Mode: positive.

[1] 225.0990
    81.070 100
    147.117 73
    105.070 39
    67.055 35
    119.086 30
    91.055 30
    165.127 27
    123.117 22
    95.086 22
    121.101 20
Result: Fragments with one fitting formula: 105.070 C8H9+, 95.086 C7H11+, 91.055 C7H7+, 81.070 C6H9+, 67.055 C5H7+. Possible markers: 91.055 (benzyl or tropylium). Elutes at 345 s.

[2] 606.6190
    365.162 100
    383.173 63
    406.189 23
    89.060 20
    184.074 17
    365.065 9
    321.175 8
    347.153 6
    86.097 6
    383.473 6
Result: Fragments with one fitting formula: 89.060 C4H9O2+, 86.097 C5H12N+. Possible markers: 89.060 (polyethylene glycol unit). Elutes at 345 s.

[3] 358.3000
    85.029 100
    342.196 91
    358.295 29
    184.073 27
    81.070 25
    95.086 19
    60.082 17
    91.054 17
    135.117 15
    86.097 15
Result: Fragments with one fitting formula: 135.117 C10H15+, 95.086 C7H11+, 91.054 C7H7+, 86.097 C5H12N+, 85.029 C4H5O2+, 81.070 C6H9+, 60.082 C3H10N+. Possible markers: 91.054 (benzyl or tropylium), 85.029 (the acylcarnitine marker). Elutes at 351 s.

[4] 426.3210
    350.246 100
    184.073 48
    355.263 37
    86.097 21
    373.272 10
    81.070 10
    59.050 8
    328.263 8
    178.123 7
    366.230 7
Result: Fragments with one fitting formula: 86.097 C5H12N+, 81.070 C6H9+, 59.050 C3H7O+. Elutes at 350 s.

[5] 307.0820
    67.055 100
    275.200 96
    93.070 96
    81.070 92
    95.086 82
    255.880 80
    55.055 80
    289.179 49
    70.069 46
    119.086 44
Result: Tentative composition C15H15O7+. The call may need more than this one scan. (p = 0.62). Elutes at 351 s.
Assigned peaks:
m/z 119.086 C9H11+
m/z 95.086 C7H11+
m/z 93.070 C7H9+
m/z 81.070 C6H9+
m/z 67.055 C5H7+
m/z 55.055 C4H7+

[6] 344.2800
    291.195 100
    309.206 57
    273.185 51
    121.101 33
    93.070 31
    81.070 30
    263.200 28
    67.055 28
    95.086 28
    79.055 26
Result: The ion is C19H38NO4+. Class: Fatty Acyls. A better scan would help confirm this. (p = 0.96). Elutes at 343 s.
Assigned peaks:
m/z 263.200 C17H27O2+
m/z 121.101 C9H13+
m/z 95.086 C7H11+
m/z 93.070 C7H9+
m/z 81.070 C6H9+
m/z 79.055 C6H7+
m/z 67.055 C5H7+

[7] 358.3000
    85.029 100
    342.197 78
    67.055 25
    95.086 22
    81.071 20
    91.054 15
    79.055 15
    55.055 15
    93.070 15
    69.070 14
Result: Fragments with one fitting formula: 95.086 C7H11+, 93.070 C7H9+, 91.054 C7H7+, 85.029 C4H5O2+, 81.071 C6H9+, 79.055 C6H7+, 69.070 C5H9+, 67.055 C5H7+, 55.055 C4H7+. Possible markers: 91.054 (benzyl or tropylium). Elutes at 349 s.

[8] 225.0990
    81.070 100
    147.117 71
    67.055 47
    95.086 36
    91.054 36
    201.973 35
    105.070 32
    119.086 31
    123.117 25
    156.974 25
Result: Fragments with one fitting formula: 119.086 C9H11+, 105.070 C8H9+, 95.086 C7H11+, 91.054 C7H7+, 81.070 C6H9+, 67.055 C5H7+. Possible markers: 91.054 (benzyl or tropylium). Elutes at 351 s.

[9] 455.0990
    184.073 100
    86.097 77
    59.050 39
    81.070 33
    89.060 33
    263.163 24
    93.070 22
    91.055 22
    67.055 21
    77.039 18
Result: Fragments with one fitting formula: 93.070 C7H9+, 91.055 C7H7+, 89.060 C4H9O2+, 86.097 C5H12N+, 81.070 C6H9+, 77.039 C6H5+, 67.055 C5H7+, 59.050 C3H7O+. Possible markers: 91.055 (benzyl or tropylium), 89.060 (polyethylene glycol unit). Elutes at 347 s.

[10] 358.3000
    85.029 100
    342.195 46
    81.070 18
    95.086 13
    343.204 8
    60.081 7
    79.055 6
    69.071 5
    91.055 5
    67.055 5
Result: Fragments with one fitting formula: 95.086 C7H11+, 85.029 C4H5O2+, 81.070 C6H9+, 79.055 C6H7+, 69.071 C5H9+, 60.081 C3H10N+. Possible markers: 85.029 (the acylcarnitine marker). Elutes at 347 s.

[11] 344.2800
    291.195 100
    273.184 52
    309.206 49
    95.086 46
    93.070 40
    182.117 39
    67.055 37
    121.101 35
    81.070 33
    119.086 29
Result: The ion is C19H38NO4+. Class: Fatty Acyls. A better scan would help confirm this. (p = 0.95). Elutes at 344 s.
Assigned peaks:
m/z 182.117 C10H16NO2+
m/z 121.101 C9H13+
m/z 119.086 C9H11+
m/z 95.086 C7H11+
m/z 93.070 C7H9+
m/z 81.070 C6H9+
m/z 67.055 C5H7+

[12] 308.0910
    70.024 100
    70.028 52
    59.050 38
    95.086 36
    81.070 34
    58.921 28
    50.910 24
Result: Fragments with one fitting formula: 95.086 C7H11+, 81.070 C6H9+, 70.028 C3H4NO+, 59.050 C3H7O+. Elutes at 347 s.

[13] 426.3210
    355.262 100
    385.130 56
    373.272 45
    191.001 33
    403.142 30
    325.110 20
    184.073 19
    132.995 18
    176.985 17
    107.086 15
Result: [M+NH4]+ of C24H40O5; a weak lead is cholic acid, CC(CCC(=O)O)C1CCC2C3C(O)CC4CC(O)CCC4(C)C3CC(O)C12C or something close to it. Class: Steroids and steroid derivatives. (p = 0.69). Elutes at 344 s.
Chance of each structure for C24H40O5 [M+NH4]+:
0.07 cholic acid, CC(CCC(=O)O)C1CCC2C3C(O)CC4CC(O)CCC4(C)C3CC(O)C12C
0.05 1,3,12-Trihydroxycholan-24-oic acid, CC(CCC(=O)O)C1CCC2C3CCC4CC(O)CC(O)C4(C)C3CC(O)C12C
0.04 1beta,3alpha,7alpha-Trihydroxy-5beta-cholan-24-oic Acid, CC(CCC(=O)O)C1CCC2C3C(O)CC4CC(O)CC(O)C4(C)C3CCC12C
0.04 avicholic acid, CC(CCC(=O)O)C1C(O)CC2C3C(O)CC4CC(O)CCC4(C)C3CCC21C
0.03 CC(CCC(=O)O)C1CCC2C3C(O)CC4CCC(O)CC4(C)C3CC(O)C12C
0.77 not listed
Assigned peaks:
m/z 373.272 C24H37O3+
m/z 355.262 C24H35O2+
m/z 107.086 C8H11+

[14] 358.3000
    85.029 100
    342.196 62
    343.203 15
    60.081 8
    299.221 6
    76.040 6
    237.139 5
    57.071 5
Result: Fragments with one fitting formula: 85.029 C4H5O2+, 76.040 C2H6NO2+, 60.081 C3H10N+. Possible markers: 85.029 (the acylcarnitine marker). Elutes at 344 s.

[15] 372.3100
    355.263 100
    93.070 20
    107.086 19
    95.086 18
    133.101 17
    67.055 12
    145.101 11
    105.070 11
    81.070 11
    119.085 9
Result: The ion is C21H42NO4+. A better scan would help confirm this. (p = 0.93). Elutes at 344 s.
Assigned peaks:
m/z 145.101 C11H13+
m/z 133.101 C10H13+
m/z 119.085 C9H11+
m/z 107.086 C8H11+
m/z 105.070 C8H9+
m/z 95.086 C7H11+
m/z 93.070 C7H9+
m/z 81.070 C6H9+
m/z 67.055 C5H7+

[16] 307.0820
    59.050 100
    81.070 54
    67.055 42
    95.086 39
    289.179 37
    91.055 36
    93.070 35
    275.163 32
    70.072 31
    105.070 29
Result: Tentative composition C15H15O7+. The call may need more than this one scan. (p = 0.62). Elutes at 345 s.
Assigned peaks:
m/z 105.070 C8H9+
m/z 95.086 C7H11+
m/z 93.070 C7H9+
m/z 91.055 C7H7+
m/z 81.070 C6H9+
m/z 67.055 C5H7+
m/z 59.050 C3H7O+

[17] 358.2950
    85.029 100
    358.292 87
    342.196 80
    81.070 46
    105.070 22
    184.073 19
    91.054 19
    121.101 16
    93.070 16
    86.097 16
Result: Tentative composition C20H40NO4+. (p = 0.53). Elutes at 350 s.
Assigned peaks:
m/z 358.292 precursor
m/z 121.101 C9H13+
m/z 105.070 C8H9+
m/z 93.070 C7H9+
m/z 91.054 C7H7+
m/z 86.097 C5H12N+
m/z 85.029 C4H5O2+
m/z 81.070 C6H9+

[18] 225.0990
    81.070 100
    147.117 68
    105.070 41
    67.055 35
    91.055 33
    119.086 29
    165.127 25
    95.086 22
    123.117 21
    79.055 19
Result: Fragments with one fitting formula: 119.086 C9H11+, 105.070 C8H9+, 95.086 C7H11+, 91.055 C7H7+, 81.070 C6H9+, 79.055 C6H7+, 67.055 C5H7+. Possible markers: 91.055 (benzyl or tropylium). Elutes at 343 s.

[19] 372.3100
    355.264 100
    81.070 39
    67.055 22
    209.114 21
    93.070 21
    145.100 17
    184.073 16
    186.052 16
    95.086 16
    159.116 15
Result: The ion is C21H42NO4+. A better scan would help confirm this. (p = 0.93). Elutes at 346 s.
Assigned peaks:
m/z 159.116 C12H15+
m/z 145.100 C11H13+
m/z 95.086 C7H11+
m/z 93.070 C7H9+
m/z 81.070 C6H9+
m/z 67.055 C5H7+

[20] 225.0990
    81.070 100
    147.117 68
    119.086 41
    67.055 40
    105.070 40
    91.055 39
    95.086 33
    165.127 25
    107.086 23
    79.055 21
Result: Fragments with one fitting formula: 119.086 C9H11+, 107.086 C8H11+, 105.070 C8H9+, 95.086 C7H11+, 91.055 C7H7+, 81.070 C6H9+, 79.055 C6H7+, 67.055 C5H7+. Possible markers: 91.055 (benzyl or tropylium). Elutes at 350 s.

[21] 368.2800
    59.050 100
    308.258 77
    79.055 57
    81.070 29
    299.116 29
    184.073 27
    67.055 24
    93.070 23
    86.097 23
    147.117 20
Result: Tentative composition C21H38NO4+. (p = 0.86). Elutes at 344 s.
Assigned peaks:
m/z 308.258 C19H34NO2+
m/z 147.117 C11H15+
m/z 93.070 C7H9+
m/z 86.097 C5H12N+
m/z 81.070 C6H9+
m/z 79.055 C6H7+
m/z 67.055 C5H7+
m/z 59.050 C3H7O+

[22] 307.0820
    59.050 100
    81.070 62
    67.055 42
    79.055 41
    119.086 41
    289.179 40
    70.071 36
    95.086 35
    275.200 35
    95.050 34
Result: Tentative composition C15H15O7+. The call may need more than this one scan. (p = 0.52). Elutes at 344 s.
Assigned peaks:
m/z 119.086 C9H11+
m/z 95.086 C7H11+
m/z 95.050 C6H7O+
m/z 81.070 C6H9+
m/z 79.055 C6H7+
m/z 67.055 C5H7+
m/z 59.050 C3H7O+

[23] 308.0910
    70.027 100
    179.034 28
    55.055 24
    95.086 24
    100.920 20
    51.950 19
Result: Fragments with one fitting formula: 95.086 C7H11+, 55.055 C4H7+. Elutes at 350 s.

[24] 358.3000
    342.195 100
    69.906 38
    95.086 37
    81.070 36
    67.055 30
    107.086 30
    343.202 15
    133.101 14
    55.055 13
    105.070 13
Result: Fragments with one fitting formula: 107.086 C8H11+, 105.070 C8H9+, 95.086 C7H11+, 81.070 C6H9+, 67.055 C5H7+, 55.055 C4H7+. Elutes at 343 s.

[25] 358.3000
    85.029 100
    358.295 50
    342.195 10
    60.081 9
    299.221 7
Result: Fragments with one fitting formula: 85.029 C4H5O2+, 60.081 C3H10N+. Possible markers: 85.029 (the acylcarnitine marker). Elutes at 346 s.

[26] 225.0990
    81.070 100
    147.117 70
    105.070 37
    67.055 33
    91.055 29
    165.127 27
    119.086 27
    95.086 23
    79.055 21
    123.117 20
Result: Fragments with one fitting formula: 119.086 C9H11+, 105.070 C8H9+, 95.086 C7H11+, 91.055 C7H7+, 81.070 C6H9+, 79.055 C6H7+, 67.055 C5H7+. Possible markers: 91.055 (benzyl or tropylium). Elutes at 347 s.

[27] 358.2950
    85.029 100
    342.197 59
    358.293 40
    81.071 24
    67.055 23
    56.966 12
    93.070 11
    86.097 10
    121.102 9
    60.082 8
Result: Tentative composition C20H40NO4+. (p = 0.77). Elutes at 349 s.
Assigned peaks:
m/z 358.293 precursor
m/z 121.102 C9H13+
m/z 93.070 C7H9+
m/z 86.097 C5H12N+
m/z 85.029 C4H5O2+
m/z 81.071 C6H9+
m/z 67.055 C5H7+
m/z 60.082 C3H10N+

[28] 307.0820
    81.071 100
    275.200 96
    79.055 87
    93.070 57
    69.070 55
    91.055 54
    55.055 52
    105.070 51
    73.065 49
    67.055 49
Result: Tentative composition C15H15O7+. The call may need more than this one scan. (p = 0.65). Elutes at 350 s.
Assigned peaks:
m/z 105.070 C8H9+
m/z 93.070 C7H9+
m/z 91.055 C7H7+
m/z 81.071 C6H9+
m/z 79.055 C6H7+
m/z 73.065 C4H9O+
m/z 69.070 C5H9+
m/z 67.055 C5H7+
m/z 55.055 C4H7+

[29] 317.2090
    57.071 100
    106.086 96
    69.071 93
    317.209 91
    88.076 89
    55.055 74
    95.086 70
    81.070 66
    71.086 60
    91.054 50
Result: Fragments with one fitting formula: 106.086 C4H12NO2+, 95.086 C7H11+, 91.054 C7H7+, 88.076 C4H10NO+, 81.070 C6H9+, 71.086 C5H11+, 69.071 C5H9+, 57.071 C4H9+, 55.055 C4H7+. Possible markers: 91.054 (benzyl or tropylium). Elutes at 352 s.

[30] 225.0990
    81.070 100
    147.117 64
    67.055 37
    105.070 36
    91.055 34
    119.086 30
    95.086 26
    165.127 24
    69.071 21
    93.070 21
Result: Fragments with one fitting formula: 105.070 C8H9+, 95.086 C7H11+, 93.070 C7H9+, 91.055 C7H7+, 81.070 C6H9+, 69.071 C5H9+, 67.055 C5H7+. Possible markers: 91.055 (benzyl or tropylium). Elutes at 348 s.

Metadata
Sample origin: Papio
Acquired on: Q Exactive
Preparation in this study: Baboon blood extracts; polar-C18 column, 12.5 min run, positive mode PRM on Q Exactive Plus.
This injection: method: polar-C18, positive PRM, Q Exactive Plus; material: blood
Dataset: Massive UTEP BB Pos PRM 04192019
